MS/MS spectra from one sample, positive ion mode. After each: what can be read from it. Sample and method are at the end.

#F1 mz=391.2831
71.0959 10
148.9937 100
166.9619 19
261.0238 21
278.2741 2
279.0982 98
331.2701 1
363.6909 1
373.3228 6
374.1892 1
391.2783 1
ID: Best ion formula, uncertain: C24H39O4+. A better scan would help confirm this. Much of the strong signal is not assigned to this ion. Eluted at 72.4 min.

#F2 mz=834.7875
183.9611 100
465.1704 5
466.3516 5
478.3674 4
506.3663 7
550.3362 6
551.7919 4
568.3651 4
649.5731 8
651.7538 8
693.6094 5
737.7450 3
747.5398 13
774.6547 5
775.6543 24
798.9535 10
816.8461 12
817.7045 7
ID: Best ion formula, uncertain: C53H104NO5+. Much of the strong signal is not assigned to this ion. Eluted at 72.6 min.

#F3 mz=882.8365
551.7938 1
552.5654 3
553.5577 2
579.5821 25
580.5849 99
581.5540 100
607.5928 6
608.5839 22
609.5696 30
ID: Composition C55H110NO6+; not identified further. What was isolated is the M+2 isotope of that ion. Eluted at 72.7 min.

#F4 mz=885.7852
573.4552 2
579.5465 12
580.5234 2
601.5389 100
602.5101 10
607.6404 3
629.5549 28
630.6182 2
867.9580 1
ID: Ion C55H106NaO6+, likely [M+Na]+ of C55H106O6; structure open. Likely class: Glycerolipids. A better scan would help confirm this. (p = 0.92). Eluted at 72.9 min.
Assigned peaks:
601.5389 C36H73O6+
579.5465 C39H72NaO+

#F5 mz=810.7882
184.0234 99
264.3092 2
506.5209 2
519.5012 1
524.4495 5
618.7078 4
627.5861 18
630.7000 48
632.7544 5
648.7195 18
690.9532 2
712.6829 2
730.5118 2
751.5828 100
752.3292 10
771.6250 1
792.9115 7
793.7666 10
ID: Best ion formula, uncertain: C51H104NO5+. Eluted at 72.7 min.

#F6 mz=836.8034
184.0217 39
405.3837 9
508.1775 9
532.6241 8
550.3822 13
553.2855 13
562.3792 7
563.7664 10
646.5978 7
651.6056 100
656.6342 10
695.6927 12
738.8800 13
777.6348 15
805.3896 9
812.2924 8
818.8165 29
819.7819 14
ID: Best ion formula, uncertain: C53H106NO5+. A better scan would help confirm this. Eluted at 72.6 min.

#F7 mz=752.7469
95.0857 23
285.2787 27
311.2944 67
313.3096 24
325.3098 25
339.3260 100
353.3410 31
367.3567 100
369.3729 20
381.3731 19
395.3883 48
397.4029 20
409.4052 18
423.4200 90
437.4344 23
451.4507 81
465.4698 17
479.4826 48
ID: Ion C48H98NO4+, likely [M+NH4]+ of C48H94O4; structure open. (p = 0.70). Eluted at 72.7 min.
Assigned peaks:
479.4826 C32H63O2+
451.4507 C30H59O2+
437.4344 C29H57O2+
423.4200 C28H55O2+
409.4052 C27H53O2+
397.4029 C26H53O2+
395.3883 C26H51O2+
381.3731 C25H49O2+
369.3729 C24H49O2+
367.3567 C24H47O2+
353.3410 C23H45O2+
339.3260 C22H43O2+
325.3098 C21H41O2+
313.3096 C20H41O2+
311.2944 C20H39O2+
285.2787 C18H37O2+
95.0857 C7H11+

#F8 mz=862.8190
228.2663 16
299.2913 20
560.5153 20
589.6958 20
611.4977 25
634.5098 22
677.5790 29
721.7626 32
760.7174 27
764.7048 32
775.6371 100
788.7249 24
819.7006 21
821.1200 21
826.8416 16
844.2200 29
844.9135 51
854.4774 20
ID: Best ion formula, uncertain: C55H108NO5+. A better scan would help confirm this. Eluted at 72.6 min.

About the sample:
Organism or sample type: Mus musculus
Instrument: LTQ Orbitrap Velos
Time: 2 days
Extract: MPLEx chloroform/methanol, lipid phase
Treatment: West Nile virus E218A mutant
Method: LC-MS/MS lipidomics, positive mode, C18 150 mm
Material: brain cortex
Strain: C57BL/6J
Study: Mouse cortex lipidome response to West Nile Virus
Keywords: omics, lipidomics, WNV
